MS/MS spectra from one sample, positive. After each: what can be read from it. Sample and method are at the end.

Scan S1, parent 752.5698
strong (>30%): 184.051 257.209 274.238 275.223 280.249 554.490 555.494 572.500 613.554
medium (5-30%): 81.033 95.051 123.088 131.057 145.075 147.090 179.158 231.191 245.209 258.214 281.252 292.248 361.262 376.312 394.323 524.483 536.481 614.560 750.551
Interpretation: Tentative composition C43H78NO9+. Eluted at 562 s.

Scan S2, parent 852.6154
strong (>30%): 184.051 [C12H8O2+•] 667.603 [C45H79O3+ loss of C3H8NO6P] 668.606
medium (5-30%): 85.066 109.070 113.101 415.315 428.311 546.186 665.586 666.590 669.612 687.483 849.720 850.724
weak (<5%): 71.048 99.084 128.113 141.136 147.090 169.171 183.187 425.296 547.185 848.714 848.759 850.592 850.659
Interpretation: Tentative composition C48H87NO9P+. (p = 0.52). Eluted at 580 s.

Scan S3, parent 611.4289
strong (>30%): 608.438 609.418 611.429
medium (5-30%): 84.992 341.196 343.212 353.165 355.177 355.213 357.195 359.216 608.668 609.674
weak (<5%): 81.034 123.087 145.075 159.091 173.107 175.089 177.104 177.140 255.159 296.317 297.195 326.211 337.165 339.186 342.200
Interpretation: Low-mass fragments fit 173.107 C11H13N2+. No confident formula. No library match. Eluted at 584 s.

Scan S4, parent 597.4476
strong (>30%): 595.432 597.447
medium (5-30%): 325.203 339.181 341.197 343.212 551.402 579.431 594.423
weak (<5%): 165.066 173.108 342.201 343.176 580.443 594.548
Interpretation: Candidate ion formulas, none certain: C33H61N2O7+ (66% of fragment height). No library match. Eluted at 584 s.

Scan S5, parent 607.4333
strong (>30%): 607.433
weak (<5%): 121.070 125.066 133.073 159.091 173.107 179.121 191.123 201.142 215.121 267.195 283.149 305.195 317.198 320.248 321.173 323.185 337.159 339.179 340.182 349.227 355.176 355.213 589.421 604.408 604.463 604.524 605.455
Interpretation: Mass differences fit H2O to 589.421. Low-mass fragments fit 173.107 C11H13N2+. No confident formula. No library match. Eluted at 589 s.

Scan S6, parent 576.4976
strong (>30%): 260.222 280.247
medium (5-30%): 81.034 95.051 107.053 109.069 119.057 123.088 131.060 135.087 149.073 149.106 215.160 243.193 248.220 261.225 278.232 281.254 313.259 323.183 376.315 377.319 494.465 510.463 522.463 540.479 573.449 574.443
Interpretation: No confident formula. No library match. Eluted at 591 s.

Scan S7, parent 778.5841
strong (>30%): 778.585 [precursor]
medium (5-30%): 184.050
weak (<5%): 95.053 109.069 121.072 133.072 137.105 147.090 167.047 201.139 279.252 285.169 [C15H25O5+] 313.256 325.263 342.235 348.275 [C18H38NO5+] 355.064 357.202 371.088 383.356 581.458 599.524 [C36H71O6+ loss of C7H10NNaO3] 639.535 [C42H71O4+ loss of CH10NNaO5] 640.540 [C40H73NaO4+•] 774.567 775.600 776.578 776.654
Interpretation: Tentative composition C43H81NNaO9+. Another ion of the same compound would help confirm this. (p = 0.71). Eluted at 594 s.

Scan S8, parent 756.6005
strong (>30%): 276.254 [C15H34NO3+] 558.522
medium (5-30%): 184.051 [C12H8O2+•] 259.225 277.257 294.265 300.276 301.282 396.338 [C28H44O+•] 559.528 560.532 [C41H68+•] 576.535 [C37H70NO3+ loss of C6H12O6] 577.539 738.588 [C43H80NO8+ loss of H2O] 754.622
weak (<5%): 133.072 135.089 147.091 260.229 279.071 297.081 366.326 367.332 687.483 689.498 739.591 753.601 754.531
Interpretation: Tentative composition C43H82NO9+. A better scan would help confirm this. (p = 0.73). Eluted at 594 s.

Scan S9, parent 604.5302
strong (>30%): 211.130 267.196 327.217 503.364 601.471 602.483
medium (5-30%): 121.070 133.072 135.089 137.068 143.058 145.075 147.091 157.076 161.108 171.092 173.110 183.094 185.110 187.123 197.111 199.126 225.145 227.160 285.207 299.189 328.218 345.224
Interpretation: Low-mass fragments fit 161.108 C10H13N2+, 157.076 C10H9N2+. No confident formula. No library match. Eluted at 597 s.

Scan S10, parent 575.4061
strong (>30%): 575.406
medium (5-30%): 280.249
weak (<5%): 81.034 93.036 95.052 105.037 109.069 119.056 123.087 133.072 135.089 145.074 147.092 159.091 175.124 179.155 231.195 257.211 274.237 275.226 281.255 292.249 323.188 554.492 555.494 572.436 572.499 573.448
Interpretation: Low-mass fragments fit 81.034 C5H5O+. No confident formula. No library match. Eluted at 602 s.

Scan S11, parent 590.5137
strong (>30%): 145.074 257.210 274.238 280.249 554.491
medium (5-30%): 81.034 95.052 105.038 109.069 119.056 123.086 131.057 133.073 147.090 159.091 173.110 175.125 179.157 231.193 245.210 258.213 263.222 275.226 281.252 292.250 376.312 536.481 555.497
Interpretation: Mass differences fit 2 H2O to 554.491, 3 H2O to 536.481. Low-mass fragments fit 81.034 C5H5O+. No confident formula. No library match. Eluted at 603 s.

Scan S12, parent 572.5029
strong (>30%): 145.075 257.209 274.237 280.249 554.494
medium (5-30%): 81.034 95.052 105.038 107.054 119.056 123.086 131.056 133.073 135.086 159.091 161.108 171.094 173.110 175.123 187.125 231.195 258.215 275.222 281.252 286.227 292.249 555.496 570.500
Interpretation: Low-mass fragments fit 161.108 C10H13N2+. No confident formula. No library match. Eluted at 603 s.

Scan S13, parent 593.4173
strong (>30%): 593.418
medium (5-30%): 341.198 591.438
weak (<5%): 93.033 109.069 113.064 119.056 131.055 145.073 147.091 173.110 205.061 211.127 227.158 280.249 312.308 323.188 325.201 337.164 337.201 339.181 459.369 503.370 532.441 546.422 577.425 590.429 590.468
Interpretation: Low-mass fragments fit 93.033 C6H5O+. No confident formula. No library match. Eluted at 609 s.

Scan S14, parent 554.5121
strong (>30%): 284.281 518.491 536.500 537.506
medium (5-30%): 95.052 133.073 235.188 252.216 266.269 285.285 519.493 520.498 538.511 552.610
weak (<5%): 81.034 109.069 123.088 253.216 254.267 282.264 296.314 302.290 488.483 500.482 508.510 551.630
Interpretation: Mass differences fit H2O to 536.500, 2 H2O to 518.491. No confident formula. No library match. Eluted at 611 s.

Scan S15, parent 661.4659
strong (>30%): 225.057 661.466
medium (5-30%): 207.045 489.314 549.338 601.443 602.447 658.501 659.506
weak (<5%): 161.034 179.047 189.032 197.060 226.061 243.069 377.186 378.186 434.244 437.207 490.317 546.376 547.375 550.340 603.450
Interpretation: Tentative composition C37H66NaO8+. Eluted at 613 s.

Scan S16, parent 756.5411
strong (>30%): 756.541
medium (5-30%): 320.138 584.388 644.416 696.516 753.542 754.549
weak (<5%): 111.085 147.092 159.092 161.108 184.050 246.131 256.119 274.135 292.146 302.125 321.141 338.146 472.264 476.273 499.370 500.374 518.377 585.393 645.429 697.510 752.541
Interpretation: No confident formula. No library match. Eluted at 617 s.

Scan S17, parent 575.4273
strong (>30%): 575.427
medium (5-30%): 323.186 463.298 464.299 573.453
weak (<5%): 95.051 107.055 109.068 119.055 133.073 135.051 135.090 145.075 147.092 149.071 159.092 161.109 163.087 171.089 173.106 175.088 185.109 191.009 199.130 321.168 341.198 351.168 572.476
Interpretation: No confident formula. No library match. Eluted at 623 s.

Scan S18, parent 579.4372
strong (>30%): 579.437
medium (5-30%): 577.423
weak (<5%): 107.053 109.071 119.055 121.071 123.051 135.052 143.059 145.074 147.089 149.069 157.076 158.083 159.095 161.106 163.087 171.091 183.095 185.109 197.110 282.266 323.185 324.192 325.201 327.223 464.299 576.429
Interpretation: Low-mass fragments fit 171.091 C11H11N2+. Candidate ion formulas, none certain: C33H59N2O6+ (47% of fragment height). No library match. Eluted at 624 s.

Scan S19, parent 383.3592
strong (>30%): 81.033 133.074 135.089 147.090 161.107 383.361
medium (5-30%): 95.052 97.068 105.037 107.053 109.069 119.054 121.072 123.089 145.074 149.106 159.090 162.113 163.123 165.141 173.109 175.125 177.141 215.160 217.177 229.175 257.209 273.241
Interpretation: Low-mass fragments fit 163.123 C10H15N2+, 81.033 C5H5O+. No confident formula. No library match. Eluted at 628 s.

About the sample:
Source: Sarcophyton glaucum
MS platform: maXis
Study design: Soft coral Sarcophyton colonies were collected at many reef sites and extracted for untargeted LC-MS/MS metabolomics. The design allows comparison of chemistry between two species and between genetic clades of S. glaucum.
Method: C18 reverse phase, ESI positive, maXis
Extract: dichloromethane-methanol (1:1)
Material: soft coral tissue, dried
Latitude and longitude as deposited: 7.21 N, 134.38 E
Genotype: clade D
Project: Sarcophyton coral samples from Palau
Repository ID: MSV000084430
